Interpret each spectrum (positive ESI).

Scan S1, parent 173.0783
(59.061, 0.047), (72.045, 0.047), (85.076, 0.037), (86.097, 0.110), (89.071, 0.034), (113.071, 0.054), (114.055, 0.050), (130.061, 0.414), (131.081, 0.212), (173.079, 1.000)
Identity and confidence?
Low-mass fragments fit 131.081 C5H11N2O2+, 114.055 C5H8NO2+, 113.071 C5H9N2O+. Observed at 7.7 min.

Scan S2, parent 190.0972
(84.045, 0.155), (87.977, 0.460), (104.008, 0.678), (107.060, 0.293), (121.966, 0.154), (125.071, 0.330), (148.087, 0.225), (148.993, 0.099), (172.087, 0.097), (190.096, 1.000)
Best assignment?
Ion formula probably C10H12N3O+. Observed at 7.8 min.

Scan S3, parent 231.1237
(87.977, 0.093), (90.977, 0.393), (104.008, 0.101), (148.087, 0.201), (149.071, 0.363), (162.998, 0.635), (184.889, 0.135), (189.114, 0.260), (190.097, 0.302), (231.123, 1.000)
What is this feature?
Composition C12H15N4O+; not identified further. This scan alone may not settle the call. Observed at 7.6 min.

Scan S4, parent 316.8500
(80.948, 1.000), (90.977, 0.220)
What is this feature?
Reads as inorganic or metal-containing ion. Estimated probability 0.80. Observed at 7.7 min.

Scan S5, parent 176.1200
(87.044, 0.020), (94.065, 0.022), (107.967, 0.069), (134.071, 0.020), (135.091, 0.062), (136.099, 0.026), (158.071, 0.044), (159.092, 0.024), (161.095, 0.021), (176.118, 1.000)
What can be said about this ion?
Ion formula probably C10H14N3+. Estimated probability 0.89. Observed at 7.7 min.
Annotated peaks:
- 94.065 C6H8N+
- 134.071 C7H8N3+
- 135.091 C8H11N2+
- 136.099 C8H12N2+•
- 159.092 C10H11N2+
- 161.095 C9H11N3+•
- 176.118 C10H14N3+ precursor

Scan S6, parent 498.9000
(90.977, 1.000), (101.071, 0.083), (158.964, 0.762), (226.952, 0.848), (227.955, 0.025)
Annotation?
Probably not a sample metabolite as such: salt cluster ion, C7H3O10F6Na6+. Estimated probability 0.96. Observed at 7.7 min.

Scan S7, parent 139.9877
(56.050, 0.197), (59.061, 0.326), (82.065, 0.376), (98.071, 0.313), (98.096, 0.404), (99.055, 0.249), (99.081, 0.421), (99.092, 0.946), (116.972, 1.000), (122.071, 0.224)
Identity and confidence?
Unassigned. Observed at 7.6 min.

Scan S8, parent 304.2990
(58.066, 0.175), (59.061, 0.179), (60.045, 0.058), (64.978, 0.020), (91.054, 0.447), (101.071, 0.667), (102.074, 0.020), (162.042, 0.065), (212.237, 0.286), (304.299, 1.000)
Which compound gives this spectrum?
Composition C21H38N+; not identified further. Estimated probability 1.00. Observed at 7.7 min.
Annotated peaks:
- 58.066 C3H8N+
- 91.054 C7H7+
- 212.237 C14H30N+
- 304.299 C21H38N+ precursor

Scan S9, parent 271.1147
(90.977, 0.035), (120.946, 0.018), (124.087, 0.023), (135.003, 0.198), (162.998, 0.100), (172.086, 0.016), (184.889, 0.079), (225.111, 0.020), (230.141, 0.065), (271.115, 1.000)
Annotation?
Reads as inorganic or metal-containing ion. This scan alone may not settle the call. Estimated probability 0.78. Observed at 7.7 min.

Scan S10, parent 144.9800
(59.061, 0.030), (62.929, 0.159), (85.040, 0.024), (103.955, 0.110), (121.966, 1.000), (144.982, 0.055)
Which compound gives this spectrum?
Reads as inorganic or metal-containing ion. This scan alone may not settle the call. Estimated probability 0.78. Observed at 7.8 min.

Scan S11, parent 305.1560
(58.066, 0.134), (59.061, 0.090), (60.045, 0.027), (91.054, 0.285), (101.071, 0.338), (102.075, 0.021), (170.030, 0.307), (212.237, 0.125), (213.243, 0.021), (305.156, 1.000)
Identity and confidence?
Composition C12H26NaO7+; not identified further. This ion alone may not settle the call. Observed at 7.7 min.

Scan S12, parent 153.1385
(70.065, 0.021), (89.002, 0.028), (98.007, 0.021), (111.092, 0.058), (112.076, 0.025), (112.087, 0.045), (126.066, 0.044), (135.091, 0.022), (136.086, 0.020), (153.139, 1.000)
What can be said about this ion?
Ion formula probably C9H17N2+. Observed at 7.6 min.

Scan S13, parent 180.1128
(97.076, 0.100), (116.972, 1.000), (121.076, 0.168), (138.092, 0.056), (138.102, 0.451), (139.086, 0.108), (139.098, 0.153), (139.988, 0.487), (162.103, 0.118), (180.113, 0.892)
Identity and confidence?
Likely formula C9H13N3O ([M+H]+, ion C9H14N3O+). Observed at 7.7 min.

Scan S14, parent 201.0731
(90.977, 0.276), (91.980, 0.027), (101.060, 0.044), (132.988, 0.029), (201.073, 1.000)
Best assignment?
Ion formula probably C7H14NaO5+. This scan alone may not settle the call. Observed at 7.7 min.

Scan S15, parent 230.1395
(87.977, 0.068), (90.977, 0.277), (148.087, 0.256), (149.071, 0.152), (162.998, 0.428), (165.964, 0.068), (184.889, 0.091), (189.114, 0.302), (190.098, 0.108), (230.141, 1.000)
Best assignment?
Ion formula probably C12H16N5+. This scan alone may not settle the call. Observed at 7.7 min.

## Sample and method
Source given for the study: environmental samples
Acquired on: Q Exactive
Preparation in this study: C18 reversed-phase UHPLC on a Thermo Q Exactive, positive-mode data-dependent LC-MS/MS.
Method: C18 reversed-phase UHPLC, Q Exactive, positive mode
Study: EMP 500 Metabolomics
Accession: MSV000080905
